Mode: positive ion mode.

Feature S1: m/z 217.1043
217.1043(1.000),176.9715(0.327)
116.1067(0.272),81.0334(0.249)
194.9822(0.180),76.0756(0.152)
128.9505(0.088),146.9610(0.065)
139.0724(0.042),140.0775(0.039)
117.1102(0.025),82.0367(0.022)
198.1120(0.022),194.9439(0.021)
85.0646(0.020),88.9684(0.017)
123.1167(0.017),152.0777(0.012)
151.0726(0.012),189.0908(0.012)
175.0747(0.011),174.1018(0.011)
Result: Likely inorganic or metal-containing ion. A better scan would help confirm this. Estimated probability 0.78. RT 34 s.

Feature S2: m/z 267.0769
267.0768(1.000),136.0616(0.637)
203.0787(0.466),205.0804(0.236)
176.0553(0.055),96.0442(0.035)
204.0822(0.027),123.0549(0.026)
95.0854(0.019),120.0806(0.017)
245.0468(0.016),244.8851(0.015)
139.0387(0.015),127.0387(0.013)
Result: Ion formula C10H16N2NaO3S+; adduct and structure open. This ion alone may not settle the call. RT 26 s.

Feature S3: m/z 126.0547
126.0547(1.000) = precursor,84.9595(0.201)
109.0282(0.189) = C6H5O2+ loss of NH3,107.0601(0.090)
81.0333(0.064) = C5H5O+ loss of CH3NO,108.0442(0.064) = C6H6NO+ loss of H2O
98.0598(0.064) = C5H8NO+ loss of CO,82.0649(0.059) = C5H8N+ loss of CO2
102.9700(0.057),81.0697(0.056)
110.0234(0.046) = C5H4NO2+ loss of CH4,120.9806(0.036)
84.0442(0.032) = C4H6NO+ loss of C2H2O,85.0508(0.032)
95.0602(0.022),83.0600(0.021)
80.0493(0.021) = C5H6N+ loss of CH2O2,67.0542(0.020) = C5H7+ loss of CHNO2
83.0490(0.019) = C5H7O+ loss of HNCO,79.0541(0.019)
55.0544(0.018) = C4H7+ loss of C2HNO2,109.0646(0.018)
Result: Ion formula C6H8NO2+; adduct and structure open. Estimated probability 0.97. RT 27 s.

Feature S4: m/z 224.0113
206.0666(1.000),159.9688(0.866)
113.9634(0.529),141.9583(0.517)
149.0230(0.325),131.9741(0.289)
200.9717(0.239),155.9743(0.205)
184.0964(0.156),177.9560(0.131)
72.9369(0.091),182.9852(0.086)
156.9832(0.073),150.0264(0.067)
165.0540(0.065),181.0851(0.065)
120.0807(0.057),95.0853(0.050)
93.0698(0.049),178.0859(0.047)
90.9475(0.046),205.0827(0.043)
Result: Likely iron adduct ion: FeC7H10N3O2+. Estimated probability 0.86. RT 31 s.

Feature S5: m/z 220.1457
220.1458(1.000) = precursor,120.0572(0.580) = C5H11ClN+
80.0260(0.203) = C2H7ClN+,175.0742(0.058)
123.1166(0.056) = C9H15+ loss of C2H8ClNO,90.9765(0.055)
85.0646(0.043) = C5H9O+,57.0701(0.039) = C4H9+
164.0833(0.036) = C7H15ClNO+ loss of C4H8,203.0688(0.036)
107.0488(0.025),216.0170(0.022)
81.0697(0.019),90.0548(0.019)
161.0587(0.018),95.0854(0.016)
175.1112(0.015),121.0609(0.015)
193.0494(0.015),128.0419(0.015)
202.0869(0.014),193.0853(0.014)
Result: Ion C11H23ClNO+, likely [M+H]+ of C11H22ClNO; structure open. Estimated probability 0.76. RT 27 s.
Candidates for C11H22ClNO [M+H]+, with the chance of each: CC1(C)CC(O)CC(C)(C)N1CCCl (in silico) (0.18); none of these (0.82)

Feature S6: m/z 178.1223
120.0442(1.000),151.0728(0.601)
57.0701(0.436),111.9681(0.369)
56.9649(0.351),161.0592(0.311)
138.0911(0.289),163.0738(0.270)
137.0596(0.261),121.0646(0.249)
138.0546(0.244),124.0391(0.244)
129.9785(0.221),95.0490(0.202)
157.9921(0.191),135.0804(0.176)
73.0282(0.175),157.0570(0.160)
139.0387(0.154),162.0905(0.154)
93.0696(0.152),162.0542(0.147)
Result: Best ion formula, uncertain: C11H16NO+. A better scan would help confirm this. Some main peaks are unassigned, so the spectrum may be mixed. RT 34 s.

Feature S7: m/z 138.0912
138.0910(1.000) = precursor,120.0441(0.081)
121.0281(0.066),83.0602(0.048)
83.0490(0.048) = C5H7O+ loss of C3H5N,95.0490(0.043) = C6H7O+ loss of C2H5N
97.0646(0.040) = C6H9O+ loss of C2H3N,93.0697(0.038) = C7H9+ loss of CH3NO
110.0599(0.038) = C6H8NO+ loss of C2H4,67.0542(0.032) = C5H7+ loss of C3H5NO
97.0507(0.031),111.0438(0.031)
123.0675(0.029) = C7H9NO+•,128.9503(0.026)
82.0650(0.025) = C5H8N+ loss of C3H4O,97.0757(0.024)
79.0541(0.021) = C6H7+ loss of C2H5NO,56.9649(0.019)
55.9346(0.019),97.0396(0.018)
95.0852(0.017) = C7H11+ loss of HNCO,81.0697(0.016) = C6H9+ loss of C2H3NO
Result: Best ion formula, uncertain: C8H12NO+. Estimated probability 0.75. RT 26 s.

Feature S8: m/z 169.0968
169.0967(1.000) = precursor,70.0650(0.348) = C4H8N+ loss of C4H5NO2
151.0725(0.172),146.9610(0.133)
151.0862(0.122) = C8H11N2O+ loss of H2O,128.9504(0.111)
98.0598(0.104) = C5H8NO+ loss of C3H5NO,139.0724(0.062)
152.0699(0.055) = C8H10NO2+ loss of NH3,141.1019(0.048) = C7H13N2O+ loss of CO
144.9971(0.032),146.9935(0.031)
145.9975(0.030),123.0437(0.022) = C7H7O2+ loss of CH6N2
72.0442(0.022) = C3H6NO+ loss of C5H7NO,85.0282(0.018) = C4H5O2+ loss of C4H8N2
123.0802(0.017),109.0282(0.017) = C6H5O2+ loss of C2H8N2
88.9682(0.017),81.0697(0.016) = C6H9+ loss of C2H4N2O2
150.0909(0.016),133.0756(0.015) = C8H9N2+ loss of 2 H2O
Result: Tentatively Cyclo(-Ala-Pro), CC1N=C(O)C2CCCN2C1=O (C8H12N2O2, [M+H]+). Estimated probability 0.63. RT 28 s.
Candidates for C8H12N2O2 [M+H]+, with the chance of each: Cyclo(-Ala-Pro), CC1N=C(O)C2CCCN2C1=O (0.63); none of these (0.37)

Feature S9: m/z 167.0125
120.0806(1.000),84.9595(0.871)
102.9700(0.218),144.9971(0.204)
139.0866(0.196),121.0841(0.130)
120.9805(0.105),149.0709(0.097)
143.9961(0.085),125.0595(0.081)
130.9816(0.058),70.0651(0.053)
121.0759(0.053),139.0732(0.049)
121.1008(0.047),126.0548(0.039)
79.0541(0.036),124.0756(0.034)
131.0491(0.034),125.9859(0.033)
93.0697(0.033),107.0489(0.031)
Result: Likely calcium adduct ion: CaC5H7N2O2+. A better scan would help confirm this. Estimated probability 0.84. RT 32 s.

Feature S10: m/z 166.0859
120.0805(1.000) = C8H10N+ phenylalanine immonium,84.9595(0.180)
166.0855(0.122) = precursor,119.0728(0.064)
121.0838(0.058),102.9700(0.042)
131.0490(0.037),139.0862(0.026)
149.0704(0.021)
Result: [M+H]+ of C9H11NO2, probably Phenylalanine, NC(Cc1ccccc1)C(=O)O. Class: Carboxylic acids and derivatives. Estimated probability 0.88. RT 30 s.
Candidates for C9H11NO2 [M+H]+, with the chance of each: Phenylalanine, NC(Cc1ccccc1)C(=O)O (0.88); none of these (0.12)

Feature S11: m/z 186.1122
57.0701(1.000) = C4H9+,102.0911(0.977) = C5H12NO+ loss of C4H4O2
102.0548(0.953) = C4H8NO2+ loss of C5H8O,85.0282(0.479) = C4H5O2+
81.0697(0.264) = C6H9+,121.1009(0.234)
146.9610(0.233),128.9505(0.208)
144.9972(0.164),167.1061(0.132)
85.0646(0.106) = C5H9O+,67.0542(0.089) = C5H7+
123.1165(0.088),93.0697(0.067) = C7H9+ loss of C2H7NO3
70.0651(0.051) = C4H8N+,109.1010(0.049) = C8H13+ loss of CH3NO3
79.0541(0.048) = C6H7+,103.0944(0.047)
122.1042(0.047),125.0594(0.047) = C7H9O2+ loss of C2H7NO
172.0079(0.043),149.0958(0.042)
Result: Ion C9H16NO3+, likely [M+H]+ of C9H15NO3; structure open. Estimated probability 0.83. RT 25 s.
Candidates for C9H15NO3 [M+H]+, with the chance of each: CC(=O)CC(=O)NC(=O)CC(C)C (in silico) (0.07); 2-methyl-N-(3-oxobutanoyl)butanamide, CCC(C)C(=O)NC(=O)CC(C)=O (0.06); N-(3-oxobutanoyl)pentanamide, CCCCC(=O)NC(=O)CC(C)=O (0.04); none of these (0.83)

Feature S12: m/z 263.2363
263.2364(1.000) = precursor,81.0698(0.602) = C6H9+
95.0853(0.601) = C7H11+,245.2258(0.549) = C18H29+ loss of H2O
109.1010(0.435) = C8H13+,67.0542(0.287) = C5H7+
147.1167(0.245) = C11H15+,133.1009(0.209) = C10H13+
245.0800(0.204),123.1165(0.199) = C9H15+
149.1324(0.185) = C11H17+,123.0548(0.179)
135.0550(0.175),93.0697(0.170) = C7H9+
107.0853(0.167) = C8H11+,217.0845(0.163)
121.1011(0.157) = C9H13+,217.0501(0.148)
135.1164(0.145) = C10H15+,119.0852(0.141) = C9H11+
161.1323(0.140) = C12H17+,175.1481(0.133) = C13H19+ loss of C5H12O
Result: Ion formula C18H31O+; adduct and structure open. Class: Fatty Acyls. Estimated probability 1.00. RT 29 s.

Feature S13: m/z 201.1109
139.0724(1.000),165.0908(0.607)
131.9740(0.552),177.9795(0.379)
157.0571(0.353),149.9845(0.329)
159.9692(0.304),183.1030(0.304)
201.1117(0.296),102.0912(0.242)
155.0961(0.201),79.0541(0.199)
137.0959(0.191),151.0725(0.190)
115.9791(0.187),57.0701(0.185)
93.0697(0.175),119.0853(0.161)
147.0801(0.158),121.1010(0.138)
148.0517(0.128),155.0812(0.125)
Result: Ion C10H17O4+, likely [M+H]+ of C10H16O4; structure open. RT 32 s.

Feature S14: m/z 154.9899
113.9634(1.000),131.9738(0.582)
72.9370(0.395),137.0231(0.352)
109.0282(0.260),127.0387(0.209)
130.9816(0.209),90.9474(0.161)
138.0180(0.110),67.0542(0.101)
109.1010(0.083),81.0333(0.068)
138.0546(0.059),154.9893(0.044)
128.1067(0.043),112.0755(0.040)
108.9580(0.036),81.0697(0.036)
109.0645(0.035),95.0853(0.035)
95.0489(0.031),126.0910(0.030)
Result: Likely iron adduct ion: FeC4H7N2O+. Estimated probability 0.93. RT 35 s.

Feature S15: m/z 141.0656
113.0707(1.000) = C5H9N2O+ loss of CO,113.9634(0.353)
85.0759(0.334) = C4H9N2+ loss of C2O2,131.9740(0.240)
124.0391(0.167) = C6H6NO2+ loss of NH3,72.9370(0.156)
141.0656(0.151) = precursor,90.9475(0.113)
95.0853(0.112),84.0806(0.077)
97.0647(0.077),81.0697(0.074)
72.0443(0.073) = C3H6NO+ loss of C3H3NO,100.0391(0.059) = C4H6NO2+ loss of C2H3N
95.0490(0.058),96.0443(0.053) = C5H6NO+ loss of CH3NO
115.0387(0.053),114.0741(0.052)
67.0542(0.052) = C5H7+ loss of CH2N2O2,56.9424(0.048)
123.0914(0.048),100.0754(0.043)
Result: Ion C6H9N2O2+, likely [M+H]+ of C6H8N2O2; structure open. Estimated probability 0.80. RT 25 s.

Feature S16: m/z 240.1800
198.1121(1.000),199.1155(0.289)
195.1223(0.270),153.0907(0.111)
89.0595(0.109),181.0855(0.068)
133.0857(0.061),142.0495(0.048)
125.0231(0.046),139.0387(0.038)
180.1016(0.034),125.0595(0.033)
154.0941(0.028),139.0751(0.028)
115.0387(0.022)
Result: Best ion formula, uncertain: C10H26NO5+. A better scan would help confirm this. Some main peaks are unassigned, so the spectrum may be mixed. RT 28 s.

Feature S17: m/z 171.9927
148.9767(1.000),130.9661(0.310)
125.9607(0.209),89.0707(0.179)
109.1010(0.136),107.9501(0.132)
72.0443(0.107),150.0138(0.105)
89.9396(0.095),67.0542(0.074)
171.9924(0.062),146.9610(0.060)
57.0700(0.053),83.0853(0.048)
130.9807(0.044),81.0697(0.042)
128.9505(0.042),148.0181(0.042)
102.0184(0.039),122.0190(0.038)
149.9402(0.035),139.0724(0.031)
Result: Likely inorganic or metal-containing ion. Estimated probability 0.80. RT 34 s.

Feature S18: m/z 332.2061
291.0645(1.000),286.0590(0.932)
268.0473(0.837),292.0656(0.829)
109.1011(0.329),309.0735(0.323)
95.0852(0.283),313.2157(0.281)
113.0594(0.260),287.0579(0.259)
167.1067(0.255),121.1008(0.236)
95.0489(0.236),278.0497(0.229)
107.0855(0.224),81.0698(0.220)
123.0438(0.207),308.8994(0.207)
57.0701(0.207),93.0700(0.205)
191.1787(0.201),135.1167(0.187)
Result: Best ion formula, uncertain: C16H30NO6+. A better scan would help confirm this. Some main peaks are unassigned, so the spectrum may be mixed. RT 33 s.

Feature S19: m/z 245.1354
151.0723(1.000),165.0880(0.372) = C6H9N6+ loss of C2H8O3
195.0985(0.365) = C7H11N6O+ loss of CH6O2,213.1089(0.139) = C7H13N6O2+ loss of CH4O
163.0723(0.133) = C6H7N6+ loss of C2H10O3,181.0829(0.124) = C6H9N6O+ loss of C2H8O2
183.0986(0.072) = C6H11N6O+ loss of C2H6O2,227.1245(0.059) = C8H15N6O2+ loss of H2O
139.0724(0.048),176.9715(0.039)
152.0771(0.025),153.0880(0.022)
Result: Best ion formula, uncertain: C8H17N6O3+. Estimated probability 0.70. RT 34 s.
Candidates for C8H16N6O3 [M+H]+, with the chance of each: COCNc1nc(NCO)nc(NCOC)n1 (0.30); COCN(COC)c1nc(N)nc(NCO)n1 (0.18); none of these (0.52)

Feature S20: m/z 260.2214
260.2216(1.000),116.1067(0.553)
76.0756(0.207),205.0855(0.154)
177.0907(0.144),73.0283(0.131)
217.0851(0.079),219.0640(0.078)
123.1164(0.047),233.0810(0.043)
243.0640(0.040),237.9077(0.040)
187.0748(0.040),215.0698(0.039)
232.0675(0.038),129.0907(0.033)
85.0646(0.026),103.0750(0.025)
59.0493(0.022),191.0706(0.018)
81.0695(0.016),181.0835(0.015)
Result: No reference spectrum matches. Candidate ion formulas, none certain: C14H30NO3+ (score 0.19, explains 49%). Small ions: 129.0907 C7H13O2+, 116.1067 C6H14NO+, 76.0756 C3H10NO+, 73.0283 C3H5O2+. RT 33 s.

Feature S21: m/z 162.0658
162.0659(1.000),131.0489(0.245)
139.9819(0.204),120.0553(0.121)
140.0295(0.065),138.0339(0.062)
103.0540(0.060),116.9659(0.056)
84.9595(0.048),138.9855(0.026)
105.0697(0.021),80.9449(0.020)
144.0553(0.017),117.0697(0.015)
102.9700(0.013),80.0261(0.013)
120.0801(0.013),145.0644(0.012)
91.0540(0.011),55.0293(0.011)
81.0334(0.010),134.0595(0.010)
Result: Best ion formula, uncertain: C8H8N3O+. A better scan would help confirm this. RT 36 s.

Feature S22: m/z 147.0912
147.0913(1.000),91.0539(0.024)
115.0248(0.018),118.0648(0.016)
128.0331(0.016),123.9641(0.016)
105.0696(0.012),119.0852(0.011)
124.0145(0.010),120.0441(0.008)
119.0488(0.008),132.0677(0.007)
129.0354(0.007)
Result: Ion formula C9H11N2+; adduct and structure open. RT 28 s.

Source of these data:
Acquired on: Q Exactive
Time: 3 weeks
Method: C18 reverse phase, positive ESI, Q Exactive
Material: fungal culture extract
Run type: medium control
Extract: ethyl acetate
Dataset: Chemical and Genetic Fungal Diversity
Accession: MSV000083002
